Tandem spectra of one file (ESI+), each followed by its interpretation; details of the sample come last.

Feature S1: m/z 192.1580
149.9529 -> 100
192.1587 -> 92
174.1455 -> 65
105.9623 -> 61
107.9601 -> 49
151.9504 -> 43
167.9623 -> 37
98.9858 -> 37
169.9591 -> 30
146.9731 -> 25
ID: Mass differences fit H2O to 174.1455. No confident formula. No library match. Retention time: 18 s.

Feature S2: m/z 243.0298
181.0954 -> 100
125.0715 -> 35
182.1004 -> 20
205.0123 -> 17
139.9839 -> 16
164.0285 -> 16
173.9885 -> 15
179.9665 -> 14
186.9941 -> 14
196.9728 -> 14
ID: No confident formula. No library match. Retention time: 23 s.

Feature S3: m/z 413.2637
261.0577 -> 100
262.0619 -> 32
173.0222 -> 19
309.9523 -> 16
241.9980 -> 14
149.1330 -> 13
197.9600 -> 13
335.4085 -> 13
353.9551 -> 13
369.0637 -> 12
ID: Fragments with one fitting formula: 149.1330 C11H17+. No confident formula. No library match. Retention time: 24 s.

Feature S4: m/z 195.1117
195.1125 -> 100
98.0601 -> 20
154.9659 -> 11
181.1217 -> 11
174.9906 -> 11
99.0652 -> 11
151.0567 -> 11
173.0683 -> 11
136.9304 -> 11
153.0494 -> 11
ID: Best ion formula, uncertain: C10H15N2O2+. This scan alone may not settle the call. Retention time: 57 s.

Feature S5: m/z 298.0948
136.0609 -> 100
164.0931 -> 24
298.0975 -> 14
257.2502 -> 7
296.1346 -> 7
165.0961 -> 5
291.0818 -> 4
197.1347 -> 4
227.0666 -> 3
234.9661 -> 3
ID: Candidate ion formulas, none certain: C13H16NO7+ 0.38. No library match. Retention time: 74 s.

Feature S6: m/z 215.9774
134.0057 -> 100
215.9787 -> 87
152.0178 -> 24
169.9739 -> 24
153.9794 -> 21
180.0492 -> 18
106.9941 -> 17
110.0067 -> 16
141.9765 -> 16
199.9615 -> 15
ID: [M+H]+ of C7H5NO3S2; best candidate, uncertain: 2-Benzothiazolesulfonic acid, O=S(=O)(O)c1nc2ccccc2s1. Estimated probability 0.52. Retention time: 155 s.
Candidates for C7H5NO3S2 [M+H]+, with the chance of each: 2-Benzothiazolesulfonic acid, O=S(=O)(O)c1nc2ccccc2s1: 52%; none of these: 48%
Assigned peaks: 215.9787 precursor; 169.9739 C6H4NOS2+; 153.9794 C6H4NS2+; 152.0178 C7H6NOS+; 141.9765 C5H4NS2+; 134.0057 C7H4NS+; 110.0067 C5H4NS+

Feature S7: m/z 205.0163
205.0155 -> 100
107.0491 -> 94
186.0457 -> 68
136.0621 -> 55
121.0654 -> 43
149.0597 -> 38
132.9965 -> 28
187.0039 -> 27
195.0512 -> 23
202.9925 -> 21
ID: Mass differences fit H2O to 187.0039. No confident formula. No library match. Retention time: 185 s.

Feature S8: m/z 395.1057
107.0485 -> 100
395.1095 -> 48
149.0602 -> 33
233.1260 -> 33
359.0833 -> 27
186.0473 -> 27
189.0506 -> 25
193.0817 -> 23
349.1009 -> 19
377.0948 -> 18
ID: Mass differences fit H2O to 377.0948, 2 H2O to 359.0833, CH2O2 to 349.1009. Candidate ion formulas, none certain: C19H18F3N2O2S+ 0.68. If right, neutral C19H17F3N2O2S, [M+H]+. Assuming C19H18F3N2O2S+: fragments: 377.0948 C19H16F3N2OS+, 359.0833 C19H14F3N2S+, 349.1009 C18H16F3N2S+, 149.0602 C9H9O2+. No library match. Retention time: 187 s.

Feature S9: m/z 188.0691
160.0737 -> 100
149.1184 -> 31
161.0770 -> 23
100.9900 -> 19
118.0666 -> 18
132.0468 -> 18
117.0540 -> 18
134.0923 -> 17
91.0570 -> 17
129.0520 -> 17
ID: Best ion formula, uncertain: C11H10NO2+. This scan alone may not settle the call. Some main peaks are unassigned, so the spectrum may be mixed. Retention time: 219 s.

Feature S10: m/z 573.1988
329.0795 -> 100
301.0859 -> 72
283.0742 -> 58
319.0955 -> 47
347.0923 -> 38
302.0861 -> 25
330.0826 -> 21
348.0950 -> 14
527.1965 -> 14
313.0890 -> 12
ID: Candidate ion formulas, none certain: C24H33N2O14+ 0.16. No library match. Retention time: 227 s.

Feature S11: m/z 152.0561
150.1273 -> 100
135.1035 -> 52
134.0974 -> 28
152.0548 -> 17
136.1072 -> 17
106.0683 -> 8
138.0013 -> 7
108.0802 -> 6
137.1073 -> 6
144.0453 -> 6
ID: Best ion formula, uncertain: C5H6N5O+. This scan alone may not settle the call. Some main peaks are unassigned, so the spectrum may be mixed. Retention time: 234 s.

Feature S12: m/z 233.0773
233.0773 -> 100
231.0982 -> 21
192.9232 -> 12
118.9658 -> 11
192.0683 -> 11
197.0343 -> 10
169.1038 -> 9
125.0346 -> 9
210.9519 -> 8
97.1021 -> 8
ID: Fragments with one fitting formula: 97.1021 C7H13+. No confident formula. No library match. Retention time: 272 s.

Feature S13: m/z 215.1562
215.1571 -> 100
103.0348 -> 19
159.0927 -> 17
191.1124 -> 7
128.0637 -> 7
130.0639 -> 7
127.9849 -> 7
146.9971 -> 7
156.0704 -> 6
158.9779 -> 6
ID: Mass differences fit C4H8 to 159.0927. No confident formula. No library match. Retention time: 285 s.

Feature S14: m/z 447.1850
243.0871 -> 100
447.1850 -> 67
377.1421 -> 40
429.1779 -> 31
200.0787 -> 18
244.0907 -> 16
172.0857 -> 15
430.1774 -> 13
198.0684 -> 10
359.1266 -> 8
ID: [M+H]+ of C21H26N4O7, probably CCCC(=O)OCC(O)C(O)C(O)Cn1c2nc(=O)[nH]c(=O)c-2nc2cc(C)c(C)cc21. Estimated probability 0.71. Retention time: 289 s.
Candidates for C21H26N4O7 [M+H]+, with the chance of each: CCCC(=O)OCC(O)C(O)C(O)Cn1c2nc(=O)[nH]c(=O)c-2nc2cc(C)c(C)cc21: 71%; none of these: 29%
Assigned peaks: 447.1850 precursor; 429.1779 C21H25N4O6+; 377.1421 C17H21N4O6+; 172.0857 C10H10N3+

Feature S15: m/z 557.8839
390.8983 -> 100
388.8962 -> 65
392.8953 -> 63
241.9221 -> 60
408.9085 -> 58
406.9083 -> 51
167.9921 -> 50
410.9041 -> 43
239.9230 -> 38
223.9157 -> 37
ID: Reads as inorganic or metal-containing ion. Estimated probability 0.80. Retention time: 302 s.

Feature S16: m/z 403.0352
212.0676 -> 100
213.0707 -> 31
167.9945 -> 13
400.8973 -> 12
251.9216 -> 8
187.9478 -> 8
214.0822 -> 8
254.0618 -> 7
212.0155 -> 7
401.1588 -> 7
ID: No confident formula. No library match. Retention time: 303 s.

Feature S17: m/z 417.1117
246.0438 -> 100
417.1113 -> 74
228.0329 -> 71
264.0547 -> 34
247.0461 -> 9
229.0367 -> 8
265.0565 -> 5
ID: Candidate ion formulas, none certain: C20H21N2O6S+ 0.08. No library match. Retention time: 303 s.

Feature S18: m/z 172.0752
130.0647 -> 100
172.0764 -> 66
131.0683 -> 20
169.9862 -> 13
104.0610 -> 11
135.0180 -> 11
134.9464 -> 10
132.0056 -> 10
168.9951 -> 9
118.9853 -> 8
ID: Likely formula C11H9NO ([M+H]+, ion C11H10NO+). This scan alone may not settle the call. Estimated probability 0.77. Retention time: 306 s.
Assigned peaks: 172.0764 precursor; 130.0647 C9H8N+

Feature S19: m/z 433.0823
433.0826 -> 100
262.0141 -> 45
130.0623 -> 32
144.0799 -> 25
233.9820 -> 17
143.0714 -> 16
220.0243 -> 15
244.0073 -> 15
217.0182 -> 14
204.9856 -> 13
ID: Candidate ion formulas, none certain: C21H18N2NaO5S+ 0.11; C18H17N4O7S+ 0.08. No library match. Retention time: 306 s.

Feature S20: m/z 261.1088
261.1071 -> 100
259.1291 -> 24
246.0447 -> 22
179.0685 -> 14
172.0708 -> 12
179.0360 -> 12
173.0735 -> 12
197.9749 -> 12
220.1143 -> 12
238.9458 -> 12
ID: No confident formula. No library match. Retention time: 308 s.

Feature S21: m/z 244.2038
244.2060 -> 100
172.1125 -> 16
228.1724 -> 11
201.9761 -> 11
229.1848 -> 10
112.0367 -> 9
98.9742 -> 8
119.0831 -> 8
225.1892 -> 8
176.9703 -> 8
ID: Best ion formula, uncertain: C17H26N+. This scan alone may not settle the call. Retention time: 348 s.

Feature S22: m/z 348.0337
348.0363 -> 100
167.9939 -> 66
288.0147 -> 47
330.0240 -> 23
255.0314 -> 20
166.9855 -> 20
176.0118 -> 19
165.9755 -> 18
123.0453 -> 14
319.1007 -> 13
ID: Mass differences fit H2O to 330.0240. Candidate ion formulas, none certain: C11H14N3O6S2+ 0.25. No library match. Retention time: 357 s.

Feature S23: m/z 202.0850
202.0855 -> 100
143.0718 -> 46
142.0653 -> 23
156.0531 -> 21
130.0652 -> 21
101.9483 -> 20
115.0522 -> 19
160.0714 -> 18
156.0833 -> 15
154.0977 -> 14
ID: Best ion formula, uncertain: C12H12NO2+. This scan alone may not settle the call. Retention time: 371 s.

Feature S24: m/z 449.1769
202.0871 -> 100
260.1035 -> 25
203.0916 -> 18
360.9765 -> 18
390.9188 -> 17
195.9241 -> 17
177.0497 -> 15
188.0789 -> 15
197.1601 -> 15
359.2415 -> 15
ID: Candidate ion formulas, none certain: C16H30N2NaO11+ 0.12. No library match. Retention time: 373 s.

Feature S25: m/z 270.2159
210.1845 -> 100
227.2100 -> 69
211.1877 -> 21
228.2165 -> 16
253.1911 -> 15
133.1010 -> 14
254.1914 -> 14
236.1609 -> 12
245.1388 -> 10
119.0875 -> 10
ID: Mass differences fit HNCO to 227.2100. Candidate ion formulas, none certain: C14H28N3O2+ 0.65. If right, neutral C14H27N3O2, [M+H]+. Assuming C14H28N3O2+: fragment formulas: 253.1911 C14H25N2O2+, 227.2100 C13H27N2O+, 210.1845 C13H24NO+, 133.1010 C10H13+. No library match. Retention time: 418 s.

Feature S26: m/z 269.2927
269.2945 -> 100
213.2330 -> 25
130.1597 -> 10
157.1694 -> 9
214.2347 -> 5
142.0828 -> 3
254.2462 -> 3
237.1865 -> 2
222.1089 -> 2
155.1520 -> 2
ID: Fragments with one fitting formula: 157.1694 C9H21N2+, 130.1597 C8H20N+. No confident formula. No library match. Retention time: 450 s.

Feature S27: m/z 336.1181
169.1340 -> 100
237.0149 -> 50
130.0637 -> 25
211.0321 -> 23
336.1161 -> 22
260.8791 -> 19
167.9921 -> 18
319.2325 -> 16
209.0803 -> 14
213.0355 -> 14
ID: Candidate ion formulas, none certain: C16H19FN3O2S+ 0.81. If right, neutral C16H18FN3O2S, [M+H]+. Assuming C16H19FN3O2S+: main product ions: 237.0149 C10H6FN2O2S+, 211.0321 C9H8FN2OS+, 209.0803 C12H14FS+, 167.9921 C7H3FNOS+, 130.0637 C9H8N+. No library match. Retention time: 455 s.

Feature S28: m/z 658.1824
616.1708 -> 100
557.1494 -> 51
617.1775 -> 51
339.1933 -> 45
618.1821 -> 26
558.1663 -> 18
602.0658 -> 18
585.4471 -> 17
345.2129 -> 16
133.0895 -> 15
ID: Mass differences fit C2H2O to 616.1708. Candidate ion formulas, none certain: C31H32NO15+ 0.23. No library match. Retention time: 470 s.

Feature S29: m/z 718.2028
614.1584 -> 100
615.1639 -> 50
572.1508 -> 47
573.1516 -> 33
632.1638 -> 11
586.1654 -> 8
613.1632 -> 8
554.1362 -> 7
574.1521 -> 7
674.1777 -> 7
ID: Candidate ion formulas, none certain: C33H36NO17+ 0.22. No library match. Retention time: 471 s.

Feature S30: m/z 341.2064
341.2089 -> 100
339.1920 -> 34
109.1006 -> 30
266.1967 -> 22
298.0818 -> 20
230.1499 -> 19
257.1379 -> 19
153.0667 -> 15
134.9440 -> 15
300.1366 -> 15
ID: Best ion formula, uncertain: C20H30NaO3+. This ion alone may not settle the call. Some main peaks are unassigned, so the spectrum may be mixed. Retention time: 488 s.

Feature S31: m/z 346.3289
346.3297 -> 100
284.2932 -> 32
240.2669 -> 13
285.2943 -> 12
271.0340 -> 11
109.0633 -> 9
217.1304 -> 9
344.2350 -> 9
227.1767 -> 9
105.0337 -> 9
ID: Best ion formula, uncertain: C20H44NO3+. This scan alone may not settle the call. Retention time: 489 s.

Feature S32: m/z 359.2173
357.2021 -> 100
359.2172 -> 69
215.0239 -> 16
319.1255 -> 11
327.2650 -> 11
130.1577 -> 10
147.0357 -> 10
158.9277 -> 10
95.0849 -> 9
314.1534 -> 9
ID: Fragments with one fitting formula: 130.1577 C8H20N+. Candidate ion formulas, none certain: C17H31N2O6+ 0.18. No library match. Retention time: 504 s.

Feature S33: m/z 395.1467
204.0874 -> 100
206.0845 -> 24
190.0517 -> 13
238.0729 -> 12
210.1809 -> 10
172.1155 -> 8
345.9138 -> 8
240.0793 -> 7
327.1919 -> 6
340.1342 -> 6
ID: Candidate ion formulas, none certain: C18H23N2O8+ 0.13. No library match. Retention time: 520 s.

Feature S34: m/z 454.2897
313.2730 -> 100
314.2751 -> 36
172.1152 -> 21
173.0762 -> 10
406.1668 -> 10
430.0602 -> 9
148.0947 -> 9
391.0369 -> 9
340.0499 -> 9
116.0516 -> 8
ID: Best ion formula, uncertain: C21H45NO7P+. This scan alone may not settle the call. Estimated probability 0.84. Retention time: 536 s.
Assigned peaks: 313.2730 C19H37O3+; 148.0947 C6H14NO3+

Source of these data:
Sample origin: Actinomyces meyeri
Acquired on: maXis
Preparation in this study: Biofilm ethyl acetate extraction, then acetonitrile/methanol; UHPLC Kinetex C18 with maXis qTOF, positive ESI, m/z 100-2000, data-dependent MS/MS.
Sample metadata: material: biofilm extract
Dataset: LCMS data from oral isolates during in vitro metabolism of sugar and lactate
Keywords: oral bacteria
Repository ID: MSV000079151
